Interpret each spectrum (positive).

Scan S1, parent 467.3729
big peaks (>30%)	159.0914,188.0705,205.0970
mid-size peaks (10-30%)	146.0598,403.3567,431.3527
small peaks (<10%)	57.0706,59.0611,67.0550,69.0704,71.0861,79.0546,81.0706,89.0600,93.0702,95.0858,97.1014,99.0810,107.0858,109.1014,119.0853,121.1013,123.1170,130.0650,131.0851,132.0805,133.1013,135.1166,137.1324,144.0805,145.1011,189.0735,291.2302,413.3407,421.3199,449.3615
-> Ion formula probably C28H51O5+. A better scan would help confirm this. Some main peaks are unassigned, so the spectrum may be mixed. It comes off at 4.4 min.

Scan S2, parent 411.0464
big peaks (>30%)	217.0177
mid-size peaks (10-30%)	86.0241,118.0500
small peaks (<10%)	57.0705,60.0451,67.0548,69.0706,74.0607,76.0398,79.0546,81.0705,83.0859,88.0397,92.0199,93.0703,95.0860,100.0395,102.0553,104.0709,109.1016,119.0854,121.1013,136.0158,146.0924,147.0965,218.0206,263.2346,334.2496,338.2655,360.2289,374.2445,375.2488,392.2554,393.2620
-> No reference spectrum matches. Ranked ion formulas (unconfirmed): C11H17N4O9P2+ (75% of fragment height). By mass alone: 146.0924 C5H12N3O2+, 118.0500 C4H8NO3+, 104.0709 C4H10NO2+, 100.0395 C4H6NO2+, 86.0241 C3H4NO2+, 74.0607 C3H8NO+. It comes off at 4.4 min.

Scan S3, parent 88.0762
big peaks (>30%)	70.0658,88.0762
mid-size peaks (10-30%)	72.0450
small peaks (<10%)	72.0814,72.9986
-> C4H10NO+; most likely C4H9NO as [M+H]+. No structure assigned. It comes off at 4.4 min.
Peak formulas, by exact mass: 70.0658 C4H8N+; 72.0450 C3H6NO+; 88.0762 C4H10NO+ precursor

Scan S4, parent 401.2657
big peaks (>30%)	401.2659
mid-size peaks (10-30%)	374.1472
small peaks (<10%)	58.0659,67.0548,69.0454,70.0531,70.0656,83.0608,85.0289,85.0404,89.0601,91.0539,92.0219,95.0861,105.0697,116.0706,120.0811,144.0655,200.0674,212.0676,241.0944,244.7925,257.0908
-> The ion is C23H38NaO4+. Another ion of the same compound would help confirm this. It comes off at 4.4 min.

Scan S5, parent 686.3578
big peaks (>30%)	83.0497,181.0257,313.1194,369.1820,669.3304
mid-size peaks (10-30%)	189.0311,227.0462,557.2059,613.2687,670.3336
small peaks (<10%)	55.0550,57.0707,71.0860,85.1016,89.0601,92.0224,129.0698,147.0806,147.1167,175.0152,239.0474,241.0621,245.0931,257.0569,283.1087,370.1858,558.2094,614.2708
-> C34H58NO9P2+; most likely C34H54O9P2 as [M+NH4]+. No structure assigned. It comes off at 4.5 min.

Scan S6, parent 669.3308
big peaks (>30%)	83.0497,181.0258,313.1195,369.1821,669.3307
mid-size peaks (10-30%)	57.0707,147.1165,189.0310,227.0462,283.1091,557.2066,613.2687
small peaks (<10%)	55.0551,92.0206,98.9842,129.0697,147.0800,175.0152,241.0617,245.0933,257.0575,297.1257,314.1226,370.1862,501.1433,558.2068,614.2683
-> C34H55O9P2+; most likely C34H54O9P2 as [M+H]+. No structure assigned. It comes off at 4.5 min.
Ranked candidates for C34H54O9P2 [M+H]+: COP(=O)(OCC1(CO)COP(=O)(Oc2ccc(C(C)(C)C)cc2C(C)(C)C)OC1)Oc1ccc(C(C)(C)C)cc1C(C)(C)C (in silico) 0.19; none of these 0.81
Peak formulas, by exact mass: 55.0551 C4H7+; 57.0707 C4H9+; 83.0497 C5H7O+; 129.0697 C10H9+; 147.1165 C11H15+; 175.0152 C6H8O4P+; 181.0258 C5H10O5P+; 189.0310 C7H10O4P+; 257.0575 C11H14O5P+; 557.2066 C26H39O9P2+; 613.2687 C30H47O9P2+; 669.3307 C34H55O9P2+ precursor

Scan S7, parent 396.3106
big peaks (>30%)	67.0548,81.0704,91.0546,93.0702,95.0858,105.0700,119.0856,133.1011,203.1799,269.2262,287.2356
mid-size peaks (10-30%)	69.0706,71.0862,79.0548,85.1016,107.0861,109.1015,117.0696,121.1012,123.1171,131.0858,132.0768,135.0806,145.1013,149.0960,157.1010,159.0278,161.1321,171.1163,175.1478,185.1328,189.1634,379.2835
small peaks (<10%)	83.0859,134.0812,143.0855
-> Likely the lipid MG 20:4 (C23H38O4, [M+NH4]+). It comes off at 4.5 min.
Peak formulas, by exact mass: 67.0548 C5H7+; 69.0706 C5H9+; 71.0862 C5H11+; 79.0548 C6H7+; 81.0704 C6H9+; 83.0859 C6H11+; 85.1016 C6H13+; 91.0546 C7H7+; 93.0702 C7H9+; 95.0858 C7H11+; 105.0700 C8H9+; 107.0861 C8H11+; 109.1015 C8H13+; 117.0696 C9H9+; 119.0856 C9H11+; 121.1012 C9H13+; 123.1171 C9H15+; 131.0858 C10H11+; 133.1011 C10H13+; 135.0806 C9H11O+; 143.0855 C11H11+; 145.1013 C11H13+; 149.0960 C10H13O+; 157.1010 C12H13+; 161.1321 C12H17+; 171.1163 C13H15+; 175.1478 C13H19+; 185.1328 C14H17+; 189.1634 C14H21+; 203.1799 C15H23+; 269.2262 C20H29+

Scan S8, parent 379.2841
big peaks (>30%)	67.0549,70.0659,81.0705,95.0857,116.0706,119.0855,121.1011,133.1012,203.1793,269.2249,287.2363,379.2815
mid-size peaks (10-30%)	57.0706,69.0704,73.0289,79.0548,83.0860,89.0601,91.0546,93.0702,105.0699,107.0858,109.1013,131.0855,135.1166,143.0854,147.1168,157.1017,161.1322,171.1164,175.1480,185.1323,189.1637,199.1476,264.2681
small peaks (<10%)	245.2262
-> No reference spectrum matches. No formula scored well. By mass alone: 157.1017 C12H13+, 147.1168 C11H15+, 143.0854 C11H11+, 133.1012 C10H13+, 131.0855 C10H11+, 121.1011 C9H13+, 119.0855 C9H11+, 116.0706 C5H10NO2+, 109.1013 C8H13+, 107.0858 C8H11+, 105.0699 C8H9+, 95.0857 C7H11+, 93.0702 C7H9+, 91.0546 C7H7+, 89.0601 C4H9O2+, 83.0860 C6H11+, 81.0705 C6H9+, 79.0548 C6H7+, 73.0289 C3H5O2+, 69.0704 C5H9+, 67.0549 C5H7+. It comes off at 4.5 min.

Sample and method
Source: Homo sapiens
MS platform: Q-Exactive MS
Study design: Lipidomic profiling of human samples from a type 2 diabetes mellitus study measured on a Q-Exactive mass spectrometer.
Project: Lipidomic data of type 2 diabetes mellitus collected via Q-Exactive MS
